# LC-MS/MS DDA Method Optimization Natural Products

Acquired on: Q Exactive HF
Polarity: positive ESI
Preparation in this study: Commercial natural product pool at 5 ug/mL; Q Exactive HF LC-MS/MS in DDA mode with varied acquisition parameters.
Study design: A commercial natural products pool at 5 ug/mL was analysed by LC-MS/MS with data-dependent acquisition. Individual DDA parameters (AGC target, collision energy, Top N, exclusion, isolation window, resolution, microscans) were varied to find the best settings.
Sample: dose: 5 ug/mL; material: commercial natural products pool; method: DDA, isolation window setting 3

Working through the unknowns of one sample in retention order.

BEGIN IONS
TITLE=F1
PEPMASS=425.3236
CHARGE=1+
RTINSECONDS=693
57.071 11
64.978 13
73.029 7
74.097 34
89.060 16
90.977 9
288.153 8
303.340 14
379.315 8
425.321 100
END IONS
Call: Small ions: 89.060 C4H9O2+, 74.097 C4H12N+, 73.029 C3H5O2+.

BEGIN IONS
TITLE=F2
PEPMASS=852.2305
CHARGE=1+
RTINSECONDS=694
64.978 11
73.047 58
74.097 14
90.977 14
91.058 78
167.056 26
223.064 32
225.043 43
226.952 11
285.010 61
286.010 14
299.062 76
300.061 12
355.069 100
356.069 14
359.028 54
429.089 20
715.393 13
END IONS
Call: Reads as siloxane background ion.

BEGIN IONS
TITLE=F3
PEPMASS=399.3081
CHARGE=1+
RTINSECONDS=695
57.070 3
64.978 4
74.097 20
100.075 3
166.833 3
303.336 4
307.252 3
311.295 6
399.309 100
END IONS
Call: Small ions: 74.097 C4H12N+, 57.070 C4H9+.

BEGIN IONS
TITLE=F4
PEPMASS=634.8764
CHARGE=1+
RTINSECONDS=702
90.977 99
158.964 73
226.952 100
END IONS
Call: Reads as inorganic or metal-containing ion.

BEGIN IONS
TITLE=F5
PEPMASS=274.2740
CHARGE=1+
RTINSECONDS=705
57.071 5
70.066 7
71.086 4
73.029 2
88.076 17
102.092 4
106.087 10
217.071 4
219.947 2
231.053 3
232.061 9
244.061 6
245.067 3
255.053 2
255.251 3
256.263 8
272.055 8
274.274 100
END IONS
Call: Tentatively Lauryldiethanolamine, CCCCCCCCCCCCN(CCO)CCO or a related isomer (C16H35NO2, [M+H]+).
Ranked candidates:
Lauryldiethanolamine, CCCCCCCCCCCCN(CCO)CCO as [M+H]+ 0.39
Palmitic acid, CCCCCCCCCCCCCCCC(=O)O as [M+NH4]+ 0.25
none of these 0.36
Annotated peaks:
274.274 = C16H36NO2+ (precursor)
256.263 = C16H34NO+ (H2O lost)
106.087 = C4H12NO2+ (C12H24 lost)
102.092 = C5H12NO+ (C11H24O lost)
88.076 = C4H10NO+ (C12H26O lost)
73.029 = C3H5O2+
71.086 = C5H11+
70.066 = C4H8N+
57.071 = C4H9+

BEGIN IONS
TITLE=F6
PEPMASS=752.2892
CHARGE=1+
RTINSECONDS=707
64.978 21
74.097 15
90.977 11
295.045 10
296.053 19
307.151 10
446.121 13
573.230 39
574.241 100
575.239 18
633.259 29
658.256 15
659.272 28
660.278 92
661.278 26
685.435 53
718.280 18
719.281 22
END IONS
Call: C37H47NNaO14+; most likely C37H47NO14 as [M+Na]+. No structure assigned.
Annotated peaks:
660.278 = C35H43NNaO10+ (C2H4O4 lost)
659.272 = C34H43O13+ (C3H4NNaO lost)
633.259 = C35H39NO10+•
575.239 = C29H37NO11+•
574.241 = C31H37NNaO8+ (C6H10O6 lost)
446.121 = C23H21NNaO7+
296.053 = C14H11NNaO5+
295.045 = C13H11O8+
74.097 = C4H12N+

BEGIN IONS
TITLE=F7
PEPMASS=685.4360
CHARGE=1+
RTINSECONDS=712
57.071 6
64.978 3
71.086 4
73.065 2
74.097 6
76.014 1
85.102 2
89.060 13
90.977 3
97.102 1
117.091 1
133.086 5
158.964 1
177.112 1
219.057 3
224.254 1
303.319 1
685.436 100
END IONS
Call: The ion is C42H63NaO4P+. Another ion of the same compound would help confirm this.

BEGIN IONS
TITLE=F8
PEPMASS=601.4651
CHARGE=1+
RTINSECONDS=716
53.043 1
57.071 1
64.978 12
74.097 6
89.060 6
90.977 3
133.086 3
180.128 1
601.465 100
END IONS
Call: The ion is C32H66NaO8+. Another ion of the same compound would help confirm this.

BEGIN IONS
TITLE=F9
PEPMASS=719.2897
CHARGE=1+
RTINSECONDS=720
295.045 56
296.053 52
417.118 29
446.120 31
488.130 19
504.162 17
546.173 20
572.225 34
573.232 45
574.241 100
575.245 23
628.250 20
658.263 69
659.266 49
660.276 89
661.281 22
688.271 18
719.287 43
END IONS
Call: Precursor loses C6H10O4 to 573.232.

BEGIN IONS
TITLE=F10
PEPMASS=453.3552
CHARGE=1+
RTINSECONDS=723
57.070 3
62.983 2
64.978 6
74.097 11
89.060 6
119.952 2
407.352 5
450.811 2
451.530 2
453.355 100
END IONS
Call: Small ions: 89.060 C4H9O2+, 74.097 C4H12N+.

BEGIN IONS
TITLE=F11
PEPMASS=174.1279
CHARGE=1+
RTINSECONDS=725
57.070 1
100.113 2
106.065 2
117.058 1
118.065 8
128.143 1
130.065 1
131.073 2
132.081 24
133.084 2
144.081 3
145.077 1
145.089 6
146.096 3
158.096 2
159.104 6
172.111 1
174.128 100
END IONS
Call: Likely 2,2,4-Trimethyl-1,2-dihydroquinoline, CC1=CC(C)(C)Nc2ccccc21 or a close isomer (C12H15N, [M+H]+). Class: Quinolines and derivatives.
Ranked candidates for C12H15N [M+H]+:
2,2,4-Trimethyl-1,2-dihydroquinoline, CC1=CC(C)(C)Nc2ccccc21 0.47
none of these 0.53
Annotated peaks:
174.128 = C12H16N+ (precursor)
159.104 = C11H13N+•
158.096 = C11H12N+ (CH4 lost)
146.096 = C10H12N+ (C2H4 lost)
145.089 = C10H11N+•
144.081 = C10H10N+ (C2H6 lost)
132.081 = C9H10N+ (C3H6 lost)
130.065 = C9H8N+ (C3H8 lost)
118.065 = C8H8N+ (C4H8 lost)
106.065 = C7H8N+ (C5H8 lost)
57.070 = C4H9+ (C8H7N lost)

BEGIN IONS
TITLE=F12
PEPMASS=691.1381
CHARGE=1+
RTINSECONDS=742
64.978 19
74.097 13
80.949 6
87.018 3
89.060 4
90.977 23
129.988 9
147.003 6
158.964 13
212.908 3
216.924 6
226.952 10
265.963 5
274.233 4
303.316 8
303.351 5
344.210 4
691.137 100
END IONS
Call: Reads as inorganic or metal-containing ion.

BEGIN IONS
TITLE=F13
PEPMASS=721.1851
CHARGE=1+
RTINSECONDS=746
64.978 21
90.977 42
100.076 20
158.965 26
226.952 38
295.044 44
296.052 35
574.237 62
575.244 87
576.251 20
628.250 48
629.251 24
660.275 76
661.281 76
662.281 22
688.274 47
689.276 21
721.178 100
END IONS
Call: Small ions: 100.076 C5H10NO+.

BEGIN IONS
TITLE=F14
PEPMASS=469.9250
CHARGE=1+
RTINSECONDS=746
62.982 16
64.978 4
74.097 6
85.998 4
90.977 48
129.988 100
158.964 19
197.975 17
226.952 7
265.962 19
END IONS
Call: Reads as inorganic or metal-containing ion.

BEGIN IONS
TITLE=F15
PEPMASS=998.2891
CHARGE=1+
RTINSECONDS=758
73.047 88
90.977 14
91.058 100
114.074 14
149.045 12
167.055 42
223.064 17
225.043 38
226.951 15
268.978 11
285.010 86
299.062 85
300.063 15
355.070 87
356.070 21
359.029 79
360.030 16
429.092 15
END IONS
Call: Reads as siloxane background ion.

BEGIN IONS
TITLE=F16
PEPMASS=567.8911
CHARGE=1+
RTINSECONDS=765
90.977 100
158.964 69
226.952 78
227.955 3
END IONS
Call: Reads as inorganic or metal-containing ion.

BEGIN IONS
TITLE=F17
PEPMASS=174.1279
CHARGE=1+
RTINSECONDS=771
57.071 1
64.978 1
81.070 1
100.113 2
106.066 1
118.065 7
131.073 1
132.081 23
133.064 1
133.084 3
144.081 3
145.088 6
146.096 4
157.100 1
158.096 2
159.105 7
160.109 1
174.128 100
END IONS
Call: Likely 2,2,4-Trimethyl-1,2-dihydroquinoline, CC1=CC(C)(C)Nc2ccccc21 or a close isomer (C12H15N, [M+H]+). Class: Quinolines and derivatives.
Ranked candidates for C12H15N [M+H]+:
2,2,4-Trimethyl-1,2-dihydroquinoline, CC1=CC(C)(C)Nc2ccccc21 0.47
none of these 0.53
Annotated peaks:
174.128 = C12H16N+ (precursor)
159.105 = C11H13N+•
158.096 = C11H12N+ (CH4 lost)
146.096 = C10H12N+ (C2H4 lost)
145.088 = C10H11N+•
144.081 = C10H10N+ (C2H6 lost)
132.081 = C9H10N+ (C3H6 lost)
118.065 = C8H8N+ (C4H8 lost)
106.066 = C7H8N+ (C5H8 lost)
57.071 = C4H9+ (C8H7N lost)

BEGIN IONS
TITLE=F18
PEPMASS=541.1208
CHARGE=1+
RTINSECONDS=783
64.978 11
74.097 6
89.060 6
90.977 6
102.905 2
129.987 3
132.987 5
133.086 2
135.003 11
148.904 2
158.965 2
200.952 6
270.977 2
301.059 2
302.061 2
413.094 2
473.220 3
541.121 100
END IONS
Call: Small ions: 133.086 C6H13O3+, 89.060 C4H9O2+, 74.097 C4H12N+.

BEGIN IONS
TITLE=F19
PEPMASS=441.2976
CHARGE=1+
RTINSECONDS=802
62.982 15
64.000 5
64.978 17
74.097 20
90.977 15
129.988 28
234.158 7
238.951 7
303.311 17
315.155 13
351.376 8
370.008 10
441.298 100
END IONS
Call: The ion is C26H42NaO4+.

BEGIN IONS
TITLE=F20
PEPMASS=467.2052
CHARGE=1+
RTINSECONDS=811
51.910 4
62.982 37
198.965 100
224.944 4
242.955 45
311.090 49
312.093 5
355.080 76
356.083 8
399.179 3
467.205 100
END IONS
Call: Ranked ion formulas (unconfirmed): C20H36O10P+ (score 0.13, explains 65%).

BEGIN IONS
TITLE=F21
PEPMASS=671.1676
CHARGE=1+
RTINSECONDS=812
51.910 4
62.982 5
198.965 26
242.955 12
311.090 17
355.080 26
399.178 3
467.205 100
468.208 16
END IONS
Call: Ranked ion formulas (unconfirmed): C22H37N2NaO18P+ (score 0.12, explains 86%).

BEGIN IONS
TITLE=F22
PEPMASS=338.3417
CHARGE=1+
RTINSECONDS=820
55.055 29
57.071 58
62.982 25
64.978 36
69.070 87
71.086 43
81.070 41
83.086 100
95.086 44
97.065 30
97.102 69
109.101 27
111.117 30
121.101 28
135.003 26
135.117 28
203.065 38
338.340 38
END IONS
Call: Probably FA 22:1 amide, C22H43NO, as [M+H]+.
Annotated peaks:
338.340 = C22H44NO+ (precursor)
135.117 = C10H15+
121.101 = C9H13+
111.117 = C8H15+
109.101 = C8H13+
97.102 = C7H13+
97.065 = C6H9O+
95.086 = C7H11+
83.086 = C6H11+
81.070 = C6H9+
71.086 = C5H11+
69.070 = C5H9+
57.071 = C4H9+
55.055 = C4H7+

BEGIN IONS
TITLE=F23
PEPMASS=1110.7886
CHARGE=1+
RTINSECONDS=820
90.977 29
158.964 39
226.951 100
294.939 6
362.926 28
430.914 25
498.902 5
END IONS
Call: Likely salt cluster ion: C16H12O28F6Na15+.

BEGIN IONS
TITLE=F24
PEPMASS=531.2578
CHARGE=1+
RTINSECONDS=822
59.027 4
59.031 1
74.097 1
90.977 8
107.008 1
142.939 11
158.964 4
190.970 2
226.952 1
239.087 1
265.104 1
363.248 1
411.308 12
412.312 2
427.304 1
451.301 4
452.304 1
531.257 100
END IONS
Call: Precursor loses SO3 to 451.301. Small ions: 74.097 C4H12N+.

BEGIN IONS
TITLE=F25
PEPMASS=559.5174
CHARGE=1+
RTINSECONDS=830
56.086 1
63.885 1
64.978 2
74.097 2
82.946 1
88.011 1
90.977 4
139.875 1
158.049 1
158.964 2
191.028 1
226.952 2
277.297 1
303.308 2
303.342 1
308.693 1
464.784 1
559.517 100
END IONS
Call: Reads as inorganic or metal-containing ion.
